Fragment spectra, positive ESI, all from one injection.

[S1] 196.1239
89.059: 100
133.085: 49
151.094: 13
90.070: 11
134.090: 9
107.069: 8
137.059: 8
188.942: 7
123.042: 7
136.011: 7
No confident formula. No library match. Eluted at 2.0 min.

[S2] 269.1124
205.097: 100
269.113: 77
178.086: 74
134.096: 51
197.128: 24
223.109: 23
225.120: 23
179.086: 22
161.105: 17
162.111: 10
Precursor loses CH2O2 + H2O to 205.097. Ranked ion formulas (unconfirmed): C12H17N2O5+, score 0.55. The first would be C12H16N2O5 as [M+H]+. Assuming C12H17N2O5+: assigned ions: 205.097 C11H13N2O2+, 197.128 C10H17N2O2+, 178.086 C10H12NO2+, 134.096 C9H12N+. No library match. Eluted at 2.5 min.

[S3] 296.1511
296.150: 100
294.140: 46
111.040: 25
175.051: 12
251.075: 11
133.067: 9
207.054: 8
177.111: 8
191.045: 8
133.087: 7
By mass alone: 133.087 C6H13O3+. No confident formula. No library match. Eluted at 3.0 min.

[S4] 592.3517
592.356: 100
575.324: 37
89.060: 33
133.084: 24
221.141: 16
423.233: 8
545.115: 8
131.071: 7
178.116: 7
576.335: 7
Best ion formula, uncertain: C25H54NO14+. A better scan would help confirm this. Eluted at 3.3 min.

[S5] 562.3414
562.344: 100 <C24H52NO13+ (precursor)>
545.313: 65 <C24H49O13+>
87.043: 51 <C4H7O2+>
133.084: 24
546.322: 17
547.329: 13
219.121: 10
407.230: 9
212.893: 8
140.066: 8
C24H52NO13+; most likely C24H48O13 as [M+NH4]+. No structure assigned. Class: Organooxygen compounds. A better scan would help confirm this. Eluted at 3.4 min.
Chance of each structure for C24H48O13 [M+NH4]+: CC(=O)OCCOCCOCCOCCOCCOCCOCCOCCOCCOCCOCCO (in silico) (19%); not listed (81%)

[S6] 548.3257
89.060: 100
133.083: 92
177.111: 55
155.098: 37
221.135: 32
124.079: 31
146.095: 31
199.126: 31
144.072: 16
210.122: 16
By mass alone: 89.060 C4H9O2+. No confident formula. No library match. Eluted at 4.0 min.

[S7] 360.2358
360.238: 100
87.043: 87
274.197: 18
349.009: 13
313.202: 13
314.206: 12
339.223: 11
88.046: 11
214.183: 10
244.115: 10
By mass alone: 87.043 C4H7O2+. No confident formula. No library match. Eluted at 4.0 min.

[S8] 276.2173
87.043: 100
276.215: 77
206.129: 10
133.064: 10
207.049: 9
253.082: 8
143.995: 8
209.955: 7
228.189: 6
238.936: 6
By mass alone: 87.043 C4H7O2+. Ranked ion formulas (unconfirmed): C14H30NO4+, score 0.11. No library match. Eluted at 4.1 min.

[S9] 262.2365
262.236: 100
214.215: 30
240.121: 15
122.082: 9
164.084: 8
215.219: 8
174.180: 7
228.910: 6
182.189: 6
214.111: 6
Best ion formula, uncertain: C14H32NO3+. A better scan would help confirm this. Eluted at 4.5 min.

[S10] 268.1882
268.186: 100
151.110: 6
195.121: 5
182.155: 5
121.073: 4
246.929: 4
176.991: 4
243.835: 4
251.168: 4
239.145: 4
Best ion formula, uncertain: C13H27NNaO3+. Another ion of the same compound would help confirm this. Eluted at 4.6 min.

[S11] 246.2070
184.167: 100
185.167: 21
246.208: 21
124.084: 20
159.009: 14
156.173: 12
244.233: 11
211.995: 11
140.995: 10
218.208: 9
Best ion formula, uncertain: C13H28NO3+. A better scan would help confirm this. Some main peaks are unassigned, so the spectrum may be mixed. Eluted at 4.6 min.

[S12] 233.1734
171.137: 100 <C10H19O2+>
101.092: 15
222.143: 12
143.083: 10
172.125: 8
127.112: 7 <C8H15O+>
172.140: 7
167.940: 6
C12H25O4+; most likely C12H24O4 as [M+H]+. No structure assigned. A better scan would help confirm this. Eluted at 4.8 min.
Chance of each structure for C12H24O4 [M+H]+: 2-(2-hydroxyethoxy)ethyl octanoate, CCCCCCCC(=O)OCCOCCO (43%); not listed (57%)

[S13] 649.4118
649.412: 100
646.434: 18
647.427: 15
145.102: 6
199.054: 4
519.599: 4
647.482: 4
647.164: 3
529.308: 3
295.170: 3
Best ion formula, uncertain: C31H62NaO12+. Another ion of the same compound would help confirm this. Eluted at 6.0 min.

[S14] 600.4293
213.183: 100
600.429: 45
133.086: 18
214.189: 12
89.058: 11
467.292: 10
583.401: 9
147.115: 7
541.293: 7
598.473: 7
Ion formula C29H62NO11+; adduct and structure open. A better scan would help confirm this. Some main peaks are unassigned, so the spectrum may be mixed. Eluted at 6.0 min.

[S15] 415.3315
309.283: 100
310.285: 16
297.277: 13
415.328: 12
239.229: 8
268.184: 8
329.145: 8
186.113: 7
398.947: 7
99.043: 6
Best ion formula, uncertain: C26H43N2O2+. Another ion of the same compound would help confirm this. Some main peaks are unassigned, so the spectrum may be mixed. Eluted at 7.8 min.

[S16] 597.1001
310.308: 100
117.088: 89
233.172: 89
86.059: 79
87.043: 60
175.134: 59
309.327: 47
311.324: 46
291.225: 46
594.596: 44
By mass alone: 87.043 C4H7O2+. No confident formula. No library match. Eluted at 8.8 min.

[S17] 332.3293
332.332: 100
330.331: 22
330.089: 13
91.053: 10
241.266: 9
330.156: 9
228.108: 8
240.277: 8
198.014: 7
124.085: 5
Best ion formula, uncertain: C23H42N+. A better scan would help confirm this. Eluted at 10.4 min.

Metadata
Organism: Homo sapiens
Acquired on: maXis impact HD
Study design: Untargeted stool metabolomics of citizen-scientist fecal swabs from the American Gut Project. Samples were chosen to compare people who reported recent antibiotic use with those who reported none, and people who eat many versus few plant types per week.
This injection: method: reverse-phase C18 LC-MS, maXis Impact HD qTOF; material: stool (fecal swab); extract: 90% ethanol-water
Data set: American Gut Phase 1 - Metabolomics
